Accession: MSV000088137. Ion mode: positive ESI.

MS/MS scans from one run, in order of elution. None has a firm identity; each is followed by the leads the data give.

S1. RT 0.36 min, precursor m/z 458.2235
81.034 <3%> / 85.029 <3%> / 86.097 <92%> / 87.100 <5%> /
109.029 <3%> / 127.039 <12%> C6H7O3+ / 129.055 <4%> / 132.102 <100%> /
133.106 <7%>
Interpretation: Tentative composition C18H36NO12+. This ion alone may not settle the call. Estimated probability 0.64.

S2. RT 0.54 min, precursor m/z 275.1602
70.065 <10%> C4H8N+ / 84.044 <8%> C4H6NO+ (loss of C8H17NO4) / 84.081 <25%> C5H10N+ (loss of C7H13NO5) / 86.097 <47%> C5H12N+ (loss of C7H11NO5) /
97.065 <8%> C6H9O+ (loss of C6H14N2O4) / 100.076 <28%> C5H10NO+ (loss of C7H13NO4) / 101.060 <26%> C5H9O2+ (loss of C7H14N2O3) / 112.076 <8%> C6H10NO+ (loss of C6H13NO4) /
126.055 <8%> C6H8NO2+ (loss of C6H15NO3) / 126.092 <10%> C7H12NO+ (loss of C5H11NO4) / 130.050 <7%> C5H8NO3+ (loss of C7H15NO2) / 130.087 <21%> C6H12NO2+ (loss of C6H11NO3) /
138.055 <29%> C7H8NO2+ (loss of C5H15NO3) / 140.071 <10%> C7H10NO2+ (loss of C5H13NO3) / 144.102 <10%> C7H14NO2+ (loss of C5H9NO3) / 157.134 <22%> C8H17N2O+ (loss of C4H6O4) /
172.953 <8%> / 173.129 <27%> C8H17N2O2+ (loss of C4H6O3) / 201.124 <8%> C9H17N2O3+ (loss of C3H6O2) / 212.092 <7%> C10H14NO4+ (loss of C2H9NO) /
270.929 <7%> / 275.160 <100%> precursor
Interpretation: Likely formula C12H22N2O5 ([M+H]+, ion C12H23N2O5+). Estimated probability 0.81.

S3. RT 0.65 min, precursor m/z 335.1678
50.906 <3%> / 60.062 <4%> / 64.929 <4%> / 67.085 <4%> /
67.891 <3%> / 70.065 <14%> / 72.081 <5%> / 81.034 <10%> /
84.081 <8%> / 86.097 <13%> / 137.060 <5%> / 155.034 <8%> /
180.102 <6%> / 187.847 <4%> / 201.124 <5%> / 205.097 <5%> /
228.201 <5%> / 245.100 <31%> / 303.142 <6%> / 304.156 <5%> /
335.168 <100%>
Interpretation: Mass differences fit CH4O to 303.142. Low-mass fragments fit 137.060 C8H9O2+, 86.097 C5H12N+, 84.081 C5H10N+, 81.034 C5H5O+, 72.081 C4H10N+, 70.065 C4H8N+. Commonly read as 86.097 (leucine or isoleucine immonium), 84.081 (lysine or pipecolate immonium), 70.065 (proline immonium), though other structures fit. No confident formula. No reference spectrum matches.

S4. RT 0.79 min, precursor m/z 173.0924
81.070 <19%> C6H9+ (loss of CH4N2O3) / 85.029 <20%> C4H5O2+ (loss of C3H8N2O) / 87.044 <30%> C4H7O2+ (loss of C3H6N2O) / 95.086 <20%> /
97.065 <29%> C6H9O+ (loss of CH4N2O2) / 99.044 <46%> C5H7O2+ (loss of C2H6N2O) / 100.112 <32%> / 108.068 <14%> C6H8N2+• /
109.065 <21%> / 112.076 <24%> C6H10NO+ (loss of CH3NO2) / 113.023 <43%> C5H5O3+ (loss of C2H8N2) / 127.076 <16%> /
128.144 <28%> / 137.060 <17%> / 137.071 <77%> C7H9N2O+ (loss of 2 H2O) / 149.941 <15%> /
149.962 <15%> / 150.014 <23%> / 155.082 <100%> C7H11N2O2+ (loss of H2O) / 155.107 <26%> /
159.029 <18%> / 173.092 <95%> precursor
Interpretation: Likely formula C7H12N2O3 ([M+H]+, ion C7H13N2O3+). Estimated probability 0.79.

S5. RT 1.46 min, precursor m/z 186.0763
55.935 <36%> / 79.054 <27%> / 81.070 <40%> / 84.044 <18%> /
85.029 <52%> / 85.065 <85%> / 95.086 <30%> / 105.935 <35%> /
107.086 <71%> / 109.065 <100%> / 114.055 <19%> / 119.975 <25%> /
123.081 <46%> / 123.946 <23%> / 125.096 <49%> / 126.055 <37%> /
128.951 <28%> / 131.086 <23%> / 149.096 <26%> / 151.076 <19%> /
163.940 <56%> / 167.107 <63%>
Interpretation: Tentative composition C8H12NO4+. This ion alone may not settle the call.

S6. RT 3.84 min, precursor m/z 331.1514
67.055 <45%> C5H7+ / 81.070 <66%> C6H9+ / 83.086 <32%> C6H11+ / 93.070 <57%> C7H9+ /
95.086 <75%> C7H11+ / 99.080 <29%> C6H11O+ / 107.086 <33%> C8H11+ / 109.101 <44%> C8H13+ /
119.086 <23%> C9H11+ / 121.101 <56%> C9H13+ / 125.096 <30%> C8H13O+ / 133.101 <29%> C10H13+ (loss of C4H15KO6) /
135.117 <32%> C10H15+ (loss of C4H13KO6) / 149.060 <74%> C9H9O2+ (loss of C5H19KO4) / 149.133 <26%> C11H17+ (loss of C3H11KO6) / 155.107 <45%> C9H15O2+ (loss of C5H13KO4) /
173.117 <33%> C9H17O3+ (loss of C5H11KO3) / 277.216 <100%> / 278.220 <25%> / 295.227 <62%> /
296.230 <22%> / 331.152 <47%> precursor
Interpretation: Likely formula C14H28O6 ([M+K]+, ion C14H28KO6+). This ion alone may not settle the call. Estimated probability 0.76.

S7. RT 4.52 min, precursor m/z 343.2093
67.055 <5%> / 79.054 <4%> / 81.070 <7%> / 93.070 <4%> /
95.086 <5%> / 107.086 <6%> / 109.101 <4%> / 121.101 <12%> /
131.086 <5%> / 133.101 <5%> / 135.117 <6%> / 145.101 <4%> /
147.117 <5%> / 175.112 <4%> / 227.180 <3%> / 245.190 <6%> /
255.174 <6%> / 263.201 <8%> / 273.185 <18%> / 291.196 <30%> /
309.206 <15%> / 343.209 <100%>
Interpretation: Ion formula C16H32NaO6+; adduct and structure open. This ion alone may not settle the call.

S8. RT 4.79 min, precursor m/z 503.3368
72.081 <13%> / 81.070 <9%> C6H9+ / 89.107 <11%> / 95.086 <14%> C7H11+ /
105.070 <13%> C8H9+ / 107.086 <8%> C8H11+ / 109.101 <10%> C8H13+ / 133.102 <9%> C10H13+ /
135.117 <9%> C10H15+ / 145.101 <8%> C11H13+ / 147.117 <10%> C11H15+ / 149.060 <18%> C9H9O2+ /
163.148 <14%> C12H19+ / 173.133 <23%> C13H17+ / 175.148 <13%> C13H19+ / 189.164 <17%> C14H21+ /
191.144 <16%> C13H19O+ / 203.180 <100%> C15H23+ / 204.183 <14%> / 259.133 <12%> C16H19O3+ /
303.159 <13%> C18H23O4+ / 439.321 <10%> C29H43O3+ (loss of CH2O2 + H2O)
Interpretation: [M+H]+ of C30H46O6; best candidate, uncertain: Medicagenic acid, CC1(C)CCC2(C(=O)O)CCC3(C)C(=CCC4C5(C)CC(O)C(O)C(C)(C(=O)O)C5CCC43C)C2C1. Estimated probability 0.70.
Possible structures for C30H46O6 [M+H]+ (probability): Medicagenic acid, CC1(C)CCC2(C(=O)O)CCC3(C)C(=CCC4C5(C)CC(O)C(O)C(C)(C(=O)O)C5CCC43C)C2C1 0.70; something else 0.30

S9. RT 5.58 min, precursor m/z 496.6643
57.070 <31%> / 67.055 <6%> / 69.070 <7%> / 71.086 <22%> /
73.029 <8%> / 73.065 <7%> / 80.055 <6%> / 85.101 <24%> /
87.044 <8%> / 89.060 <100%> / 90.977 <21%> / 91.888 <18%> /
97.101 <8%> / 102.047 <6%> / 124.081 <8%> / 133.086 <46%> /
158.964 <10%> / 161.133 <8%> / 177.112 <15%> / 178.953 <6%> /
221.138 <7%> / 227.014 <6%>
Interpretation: Low-mass fragments fit 161.133 C12H17+, 133.086 C6H13O3+, 97.101 C7H13+, 89.060 C4H9O2+, 87.044 C4H7O2+, 85.101 C6H13+, 73.065 C4H9O+, 73.029 C3H5O2+, 71.086 C5H11+, 69.070 C5H9+, 67.055 C5H7+, 57.070 C4H9+. Commonly read as 133.086 (polyethylene glycol unit), 89.060 (polyethylene glycol unit), though other structures fit. No confident formula. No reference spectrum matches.
